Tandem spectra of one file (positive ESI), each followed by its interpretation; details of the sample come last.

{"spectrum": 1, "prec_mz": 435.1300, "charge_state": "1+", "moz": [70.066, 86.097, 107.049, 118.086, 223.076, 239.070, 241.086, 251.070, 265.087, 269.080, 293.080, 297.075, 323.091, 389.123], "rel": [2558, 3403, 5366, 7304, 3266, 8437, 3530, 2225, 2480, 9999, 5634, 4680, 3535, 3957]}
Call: Neutral losses: CH2O2 to 389.123. Small ions: 118.086 C5H12NO2+, 86.097 C5H12N+, 70.066 C4H8N+. Formula candidates: C22H19N4O6+ 0.18. tR 96 s.

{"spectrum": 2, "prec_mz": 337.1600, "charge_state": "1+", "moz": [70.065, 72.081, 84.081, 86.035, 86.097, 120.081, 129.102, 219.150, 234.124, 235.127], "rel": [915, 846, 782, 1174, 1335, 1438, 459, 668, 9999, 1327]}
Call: Likely metal adduct ion. Confidence 0.54. tR 96 s.

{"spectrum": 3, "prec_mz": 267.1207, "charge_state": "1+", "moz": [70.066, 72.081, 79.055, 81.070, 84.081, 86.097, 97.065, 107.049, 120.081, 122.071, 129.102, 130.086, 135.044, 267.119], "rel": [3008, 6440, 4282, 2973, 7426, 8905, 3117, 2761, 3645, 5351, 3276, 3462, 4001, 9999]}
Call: Small ions: 120.081 C8H10N+, 86.097 C5H12N+, 84.081 C5H10N+, 81.070 C6H9+, 79.055 C6H7+, 72.081 C4H10N+, 70.066 C4H8N+. tR 97 s.

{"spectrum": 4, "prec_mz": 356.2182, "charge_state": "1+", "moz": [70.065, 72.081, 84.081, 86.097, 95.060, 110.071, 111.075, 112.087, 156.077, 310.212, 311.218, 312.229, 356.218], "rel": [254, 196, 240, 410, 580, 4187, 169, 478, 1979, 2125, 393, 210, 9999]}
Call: C17H30N3O5+; most likely C17H29N3O5 as [M+H]+. No structure assigned. Likely class: Carboxylic acids and derivatives. Confidence 0.86. tR 98 s.
Peak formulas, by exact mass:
  70.065 C4H8N+
  72.081 C4H10N+
  84.081 C5H10N+
  86.097 C5H12N+
  95.060 C5H7N2+
  110.071 C5H8N3+
  112.087 C5H10N3+
  156.077 C6H10N3O2+
  310.212 C16H28N3O3+
  312.229 C16H30N3O3+
  356.218 C17H30N3O5+ precursor

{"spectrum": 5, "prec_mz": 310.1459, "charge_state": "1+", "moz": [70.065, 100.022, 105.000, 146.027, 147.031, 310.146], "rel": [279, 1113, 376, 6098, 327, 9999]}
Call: Formula candidates: C16H24NO3S+ 0.90. If right, neutral C16H23NO3S, [M+H]+. Assuming C16H24NO3S+: peaks explained: 146.027 C5H8NO2S+, 105.000 C3H5O2S+, 100.022 C4H6NS+, 70.065 C4H8N+. tR 98 s.

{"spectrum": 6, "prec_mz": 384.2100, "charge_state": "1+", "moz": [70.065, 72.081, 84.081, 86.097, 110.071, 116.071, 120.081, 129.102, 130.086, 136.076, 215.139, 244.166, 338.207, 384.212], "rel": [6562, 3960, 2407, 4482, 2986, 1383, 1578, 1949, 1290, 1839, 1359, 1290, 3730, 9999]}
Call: C18H30N3O6+; most likely C18H29N3O6 as [M+H]+. No structure assigned. Confidence 0.74. tR 98 s.
Possible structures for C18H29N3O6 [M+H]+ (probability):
  19% CCCNC(=O)C1OC1C(=O)NC(C(=O)N1CCCC1C(=O)O)C(C)CC
  81% other
Peak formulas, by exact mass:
  70.065 C4H8N+
  72.081 C4H10N+
  84.081 C5H10N+
  86.097 C5H12N+
  110.071 C5H8N3+
  116.071 C5H10NO2+
  120.081 C8H10N+
  129.102 C6H13N2O+
  130.086 C6H12NO2+
  136.076 C8H10NO+
  215.139 C10H19N2O3+
  244.166 C11H22N3O3+
  338.207 C17H28N3O4+
  384.212 C18H30N3O6+ precursor

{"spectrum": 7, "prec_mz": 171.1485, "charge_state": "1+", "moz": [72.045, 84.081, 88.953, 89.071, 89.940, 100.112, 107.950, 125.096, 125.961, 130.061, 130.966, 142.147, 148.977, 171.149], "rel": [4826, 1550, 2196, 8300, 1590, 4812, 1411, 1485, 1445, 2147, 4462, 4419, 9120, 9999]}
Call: C9H19N2O+; most likely C9H18N2O as [M+H]+. No structure assigned. Confidence 0.82. tR 99 s.
Peak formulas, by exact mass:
  72.045 C3H6NO+
  84.081 C5H10N+
  89.071 C3H9N2O+
  100.112 C6H14N+
  125.096 C8H13O+
  171.149 C9H19N2O+ precursor

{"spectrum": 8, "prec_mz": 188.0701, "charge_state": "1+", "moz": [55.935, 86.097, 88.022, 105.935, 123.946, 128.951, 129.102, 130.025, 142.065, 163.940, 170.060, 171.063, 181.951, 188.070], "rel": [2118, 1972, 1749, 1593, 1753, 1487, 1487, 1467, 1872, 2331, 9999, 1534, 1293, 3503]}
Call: Ion formula C11H10NO2+; adduct and structure open. Possibly formed in the source. Much of the strong signal is not assigned to this ion. tR 99 s.

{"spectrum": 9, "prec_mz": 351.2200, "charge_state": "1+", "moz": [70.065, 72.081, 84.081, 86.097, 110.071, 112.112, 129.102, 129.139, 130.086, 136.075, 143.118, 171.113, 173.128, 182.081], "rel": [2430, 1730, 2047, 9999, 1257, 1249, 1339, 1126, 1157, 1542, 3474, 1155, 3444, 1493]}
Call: Small ions: 129.139 C7H17N2+, 112.112 C7H14N+, 86.097 C5H12N+, 84.081 C5H10N+, 72.081 C4H10N+, 70.065 C4H8N+. tR 100 s.

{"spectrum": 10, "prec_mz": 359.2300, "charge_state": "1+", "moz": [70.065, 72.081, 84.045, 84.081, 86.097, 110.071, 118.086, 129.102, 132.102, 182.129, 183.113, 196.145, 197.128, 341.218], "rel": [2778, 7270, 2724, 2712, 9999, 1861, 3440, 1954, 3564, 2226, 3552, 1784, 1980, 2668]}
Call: Tentatively Gln-Val-Leu, CC(C)CC(NC(=O)C(NC(=O)C(N)CCC(N)=O)C(C)C)C(=O)O or a related isomer (C16H30N4O5, [M+H]+). Confidence 0.51. tR 101 s.
Possible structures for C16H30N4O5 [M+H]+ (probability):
  33% Gln-Val-Leu, CC(C)CC(NC(=O)C(NC(=O)C(N)CCC(N)=O)C(C)C)C(=O)O
  12% Gln-Val-Ile, CCC(C)C(NC(=O)C(NC(=O)C(N)CCC(N)=O)C(C)C)C(=O)O
  55% other
Peak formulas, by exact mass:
  70.065 C4H8N+
  72.081 C4H10N+
  84.045 C4H6NO+
  84.081 C5H10N+
  86.097 C5H12N+
  110.071 C5H8N3+
  118.086 C5H12NO2+
  129.102 C6H13N2O+
  132.102 C6H14NO2+
  182.129 C9H16N3O+
  183.113 C9H15N2O2+
  196.145 C10H18N3O+
  197.128 C10H17N2O2+
  341.218 C16H29N4O4+

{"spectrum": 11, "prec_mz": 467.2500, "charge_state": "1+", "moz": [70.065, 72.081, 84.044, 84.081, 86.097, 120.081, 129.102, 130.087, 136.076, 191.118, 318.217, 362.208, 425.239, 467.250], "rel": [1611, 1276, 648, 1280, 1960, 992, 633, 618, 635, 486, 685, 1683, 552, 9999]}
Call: Tentative composition C22H35N4O7+. Confidence 0.72. tR 102 s.
Peak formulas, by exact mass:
  70.065 C4H8N+
  72.081 C4H10N+
  84.044 C4H6NO+
  84.081 C5H10N+
  86.097 C5H12N+
  120.081 C8H10N+
  129.102 C6H13N2O+
  130.087 C6H12NO2+
  136.076 C8H10NO+
  191.118 C11H15N2O+
  318.217 C18H28N3O2+
  362.208 C19H28N3O4+
  425.239 C20H33N4O6+
  467.250 C22H35N4O7+ precursor

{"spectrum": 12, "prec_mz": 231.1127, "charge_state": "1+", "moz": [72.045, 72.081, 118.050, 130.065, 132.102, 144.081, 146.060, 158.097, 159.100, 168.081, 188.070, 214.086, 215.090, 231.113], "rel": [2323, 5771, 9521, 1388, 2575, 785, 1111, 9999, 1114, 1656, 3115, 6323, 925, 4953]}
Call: [M+H]+ of C13H14N2O2; best candidate, uncertain: Tetrahydroharman-3-carboxylic acid, CC1NC(C(=O)O)Cc2c1[nH]c1ccccc21. Likely class: Harmala alkaloids. Confidence 0.53. tR 102 s.
Possible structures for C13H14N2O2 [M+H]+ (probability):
  53% Tetrahydroharman-3-carboxylic acid, CC1NC(C(=O)O)Cc2c1[nH]c1ccccc21
  47% other
Peak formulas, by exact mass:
  72.045 C3H6NO+
  72.081 C4H10N+
  130.065 C9H8N+
  144.081 C10H10N+
  146.060 C9H8NO+
  158.097 C11H12N+
  168.081 C12H10N+
  188.070 C11H10NO2+
  214.086 C13H12NO2+
  231.113 C13H15N2O2+ precursor

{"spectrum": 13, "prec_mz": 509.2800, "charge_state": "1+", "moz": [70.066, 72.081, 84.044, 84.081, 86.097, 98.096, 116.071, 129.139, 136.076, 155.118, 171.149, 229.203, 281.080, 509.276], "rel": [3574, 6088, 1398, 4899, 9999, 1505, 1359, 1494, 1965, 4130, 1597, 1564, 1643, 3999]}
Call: Small ions: 129.139 C7H17N2+, 116.071 C5H10NO2+, 98.096 C6H12N+, 86.097 C5H12N+, 84.081 C5H10N+, 84.044 C4H6NO+, 72.081 C4H10N+, 70.066 C4H8N+. tR 105 s.

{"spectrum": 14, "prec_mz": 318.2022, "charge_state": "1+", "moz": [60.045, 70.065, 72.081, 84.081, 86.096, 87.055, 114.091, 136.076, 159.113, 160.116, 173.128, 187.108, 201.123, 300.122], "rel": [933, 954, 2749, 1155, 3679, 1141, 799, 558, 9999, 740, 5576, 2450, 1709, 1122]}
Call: Tentatively Ser-Val-Leu, CC(C)CC(NC(=O)C(NC(=O)C(N)CO)C(C)C)C(=O)O or a related isomer (C14H27N3O5, [M+H]+). Likely class: Carboxylic acids and derivatives. Confidence 0.52. tR 105 s.
Possible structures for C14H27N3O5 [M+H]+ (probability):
  20% Ser-Val-Ile, CCC(C)C(NC(=O)C(NC(=O)C(N)CO)C(C)C)C(=O)O
  15% Ser-Val-Leu, CC(C)CC(NC(=O)C(NC(=O)C(N)CO)C(C)C)C(=O)O
  7% Ser-Leu-Val, CC(C)CC(NC(=O)C(N)CO)C(=O)NC(C(=O)O)C(C)C
  58% other
Peak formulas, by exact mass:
  60.045 C2H6NO+
  70.065 C4H8N+
  72.081 C4H10N+
  84.081 C5H10N+
  86.096 C5H12N+
  87.055 C3H7N2O+
  114.091 C6H12NO+
  136.076 C8H10NO+
  159.113 C7H15N2O2+
  173.128 C8H17N2O2+
  187.108 C8H15N2O3+
  201.123 C9H17N2O3+

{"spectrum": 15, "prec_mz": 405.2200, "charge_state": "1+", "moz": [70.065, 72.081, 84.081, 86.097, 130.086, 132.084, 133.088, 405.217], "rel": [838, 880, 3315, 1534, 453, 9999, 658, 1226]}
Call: Small ions: 86.097 C5H12N+, 84.081 C5H10N+, 72.081 C4H10N+, 70.065 C4H8N+. Formula candidates: C22H33N2O3S+ 0.24. tR 106 s.

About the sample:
Source: Mus musculus
Acquired on: Q Exactive
Study design: Fecal metabolomics of mice subjected to sleep disruption compared with undisturbed controls. Mice on regular chow or high-fat diet were sampled before sleep disruption and 2 and 4 days after it began.
Preparation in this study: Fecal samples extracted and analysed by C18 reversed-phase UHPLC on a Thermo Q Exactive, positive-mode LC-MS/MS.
Medium: regular chow diet
Treatment: sleep disruption
Strain: C57BL/6N
Latitude and longitude as deposited: 42.06 N, 87.67 W
Material: feces
Time: day 2 of sleep disruption
Method: C18 RP UHPLC, Q Exactive, positive mode
Data set: ONR MouseStudy
